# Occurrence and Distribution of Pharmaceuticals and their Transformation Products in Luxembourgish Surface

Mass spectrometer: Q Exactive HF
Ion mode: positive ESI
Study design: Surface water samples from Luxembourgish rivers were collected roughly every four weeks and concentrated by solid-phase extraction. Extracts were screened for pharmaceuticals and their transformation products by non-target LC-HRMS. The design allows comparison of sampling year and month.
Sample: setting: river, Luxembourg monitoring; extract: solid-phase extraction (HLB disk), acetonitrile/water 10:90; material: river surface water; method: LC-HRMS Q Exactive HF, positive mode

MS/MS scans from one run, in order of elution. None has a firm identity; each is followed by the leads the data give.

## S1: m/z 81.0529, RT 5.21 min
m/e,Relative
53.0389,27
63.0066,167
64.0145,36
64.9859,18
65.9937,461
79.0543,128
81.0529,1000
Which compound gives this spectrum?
Ion formula probably C5H6N+. What was isolated is the M+1 isotope of that ion.

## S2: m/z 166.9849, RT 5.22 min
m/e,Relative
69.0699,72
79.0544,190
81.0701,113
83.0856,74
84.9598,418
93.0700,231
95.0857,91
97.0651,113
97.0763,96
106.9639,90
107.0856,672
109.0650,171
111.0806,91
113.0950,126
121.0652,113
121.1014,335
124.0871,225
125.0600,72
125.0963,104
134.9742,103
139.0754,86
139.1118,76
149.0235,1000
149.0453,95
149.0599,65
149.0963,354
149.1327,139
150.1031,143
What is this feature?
No annotation.

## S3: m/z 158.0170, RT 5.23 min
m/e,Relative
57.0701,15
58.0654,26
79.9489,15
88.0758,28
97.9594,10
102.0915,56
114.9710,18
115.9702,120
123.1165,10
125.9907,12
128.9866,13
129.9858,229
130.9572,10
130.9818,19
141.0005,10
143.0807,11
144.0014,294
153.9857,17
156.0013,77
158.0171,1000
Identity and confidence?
Reads as metal adduct ion. Estimated probability 0.65.

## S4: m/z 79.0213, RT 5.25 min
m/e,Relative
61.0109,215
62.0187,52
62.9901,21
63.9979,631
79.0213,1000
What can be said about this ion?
Neutral losses: H2O to 61.0109. Dimethyl sulfoxide, C[S+](C)[O-]; C2H6OS, [M+H]+. No standard was run. Estimated probability 0.90.
Structure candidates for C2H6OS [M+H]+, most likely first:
  Dimethyl sulfoxide, C[S+](C)[O-] 90%
  none of these 10%

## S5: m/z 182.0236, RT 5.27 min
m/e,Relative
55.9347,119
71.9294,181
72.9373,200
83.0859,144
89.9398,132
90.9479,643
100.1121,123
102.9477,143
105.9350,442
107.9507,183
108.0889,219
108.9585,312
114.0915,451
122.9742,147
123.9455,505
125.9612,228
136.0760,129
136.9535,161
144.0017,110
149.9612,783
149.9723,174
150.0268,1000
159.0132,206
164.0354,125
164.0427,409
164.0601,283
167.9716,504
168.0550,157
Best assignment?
Reads as iron adduct ion (FeC4H14O4+). Estimated probability 0.94.

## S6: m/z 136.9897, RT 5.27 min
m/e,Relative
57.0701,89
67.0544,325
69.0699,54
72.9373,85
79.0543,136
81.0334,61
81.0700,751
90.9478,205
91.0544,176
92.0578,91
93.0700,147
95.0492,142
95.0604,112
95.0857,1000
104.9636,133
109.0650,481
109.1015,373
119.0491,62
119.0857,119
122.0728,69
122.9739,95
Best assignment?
Neutral losses: CH4O to 104.9636, C2H6O to 90.9478.

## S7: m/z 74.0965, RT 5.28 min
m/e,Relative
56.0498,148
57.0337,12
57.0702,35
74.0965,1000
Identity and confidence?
Neutral losses: NH3 to 57.0702. Ion formula probably C4H12N+.

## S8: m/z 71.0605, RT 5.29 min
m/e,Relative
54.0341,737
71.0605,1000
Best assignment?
Neutral losses: NH3 to 54.0341. Ion C3H7N2+, likely [M+H]+ of C3H6N2; structure open. Estimated probability 0.98.
Structure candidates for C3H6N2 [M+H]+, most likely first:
  Aminopropionitrile, N#CCCN 41%
  cyclopropene-1,2-diamine, NC1=C(N)C1 9%
  2-methyl-2H-azirin-3-amine, CC1N=C1N 5%
  none of these 45%

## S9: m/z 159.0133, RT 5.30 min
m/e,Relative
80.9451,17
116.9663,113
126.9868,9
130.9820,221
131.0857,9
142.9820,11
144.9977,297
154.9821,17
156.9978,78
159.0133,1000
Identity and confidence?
Reads as inorganic or metal-containing ion. A better scan would help confirm this. Estimated probability 0.77.

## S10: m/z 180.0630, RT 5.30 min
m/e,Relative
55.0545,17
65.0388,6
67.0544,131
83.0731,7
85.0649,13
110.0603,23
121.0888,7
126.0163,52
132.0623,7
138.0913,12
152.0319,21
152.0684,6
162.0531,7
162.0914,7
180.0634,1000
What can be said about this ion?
Neutral losses: C2H4 to 152.0319. Ion formula probably C7H9F3NO+. Estimated probability 0.54.
Structure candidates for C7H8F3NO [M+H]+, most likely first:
  O=C(N1C=CCCC1)C(F)(F)F (in silico) 13%
  none of these 87%

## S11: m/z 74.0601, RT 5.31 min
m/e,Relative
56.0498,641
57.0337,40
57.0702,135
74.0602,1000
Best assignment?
Neutral losses: H2O to 56.0498. Ion C3H8NO+, likely [M+H]+ of C3H7NO; structure open. Estimated probability 0.92.
Structure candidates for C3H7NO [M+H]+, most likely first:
  Aminoacetone, CC(=O)CN 51%
  none of these 49%

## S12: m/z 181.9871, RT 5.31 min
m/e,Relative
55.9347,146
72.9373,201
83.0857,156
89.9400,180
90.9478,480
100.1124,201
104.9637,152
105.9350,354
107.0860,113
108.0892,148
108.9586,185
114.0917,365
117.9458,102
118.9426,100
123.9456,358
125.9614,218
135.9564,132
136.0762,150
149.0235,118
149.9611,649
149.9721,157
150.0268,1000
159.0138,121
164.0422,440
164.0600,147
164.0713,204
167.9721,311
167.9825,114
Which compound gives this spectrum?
Reads as inorganic or metal-containing ion. Estimated probability 0.80.

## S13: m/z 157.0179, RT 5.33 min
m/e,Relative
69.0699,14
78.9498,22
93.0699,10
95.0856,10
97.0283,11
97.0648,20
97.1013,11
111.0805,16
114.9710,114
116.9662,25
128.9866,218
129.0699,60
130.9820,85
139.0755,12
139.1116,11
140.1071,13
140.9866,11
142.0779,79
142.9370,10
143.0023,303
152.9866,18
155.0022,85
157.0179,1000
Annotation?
Neutral losses: C2H4 to 128.9866, C3H6 to 114.9710.

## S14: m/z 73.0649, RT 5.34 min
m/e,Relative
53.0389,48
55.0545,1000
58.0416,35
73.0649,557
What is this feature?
Neutral losses: H2O to 55.0545. Ion C4H9O+, likely [M+H]+ of C4H8O; structure open. Likely class: Organooxygen compounds. Estimated probability 0.95.
Structure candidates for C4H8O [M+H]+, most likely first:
  Butanone, CCC(C)=O 47%
  2-methylpropanal, CC(C)C=O 11%
  none of these 42%

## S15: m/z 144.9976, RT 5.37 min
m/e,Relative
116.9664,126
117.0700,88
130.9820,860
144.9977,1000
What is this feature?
Reads as inorganic or metal-containing ion. Estimated probability 0.80.

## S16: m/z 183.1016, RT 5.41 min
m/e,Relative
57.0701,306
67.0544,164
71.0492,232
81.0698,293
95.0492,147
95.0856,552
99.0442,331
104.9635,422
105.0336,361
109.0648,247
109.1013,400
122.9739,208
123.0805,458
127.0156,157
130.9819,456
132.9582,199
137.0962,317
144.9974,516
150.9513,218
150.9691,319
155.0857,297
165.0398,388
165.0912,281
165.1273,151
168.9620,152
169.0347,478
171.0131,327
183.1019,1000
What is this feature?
Neutral losses: H2O to 165.0912, CH2O2 to 137.0962, C2H4O2 to 123.0805, C2H2O3 to 109.1013. Ion C10H15O3+, likely [M+H]+ of C10H14O3; structure open. Estimated probability 0.82.

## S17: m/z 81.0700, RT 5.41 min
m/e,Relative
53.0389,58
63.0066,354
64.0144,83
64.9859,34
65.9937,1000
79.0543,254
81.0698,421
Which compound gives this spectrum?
By mass alone: 79.0543 C6H7+, 53.0389 C4H5+.

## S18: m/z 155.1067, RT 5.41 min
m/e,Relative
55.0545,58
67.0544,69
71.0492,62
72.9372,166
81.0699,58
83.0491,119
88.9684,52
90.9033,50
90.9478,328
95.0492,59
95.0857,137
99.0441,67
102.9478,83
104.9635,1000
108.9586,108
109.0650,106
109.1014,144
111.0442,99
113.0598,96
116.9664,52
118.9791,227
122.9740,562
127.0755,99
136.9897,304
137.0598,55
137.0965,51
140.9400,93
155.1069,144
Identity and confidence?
Neutral losses: CH2O2 to 109.1014, C2H6O to 109.0650, C2H4O2 to 95.0857. Ion C9H15O2+, likely [M+H]+ of C9H14O2; structure open.

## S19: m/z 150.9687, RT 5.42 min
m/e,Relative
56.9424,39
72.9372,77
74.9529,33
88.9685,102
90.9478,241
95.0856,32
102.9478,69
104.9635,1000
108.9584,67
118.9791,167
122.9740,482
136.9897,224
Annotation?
Reads as inorganic or metal-containing ion. Estimated probability 0.80.
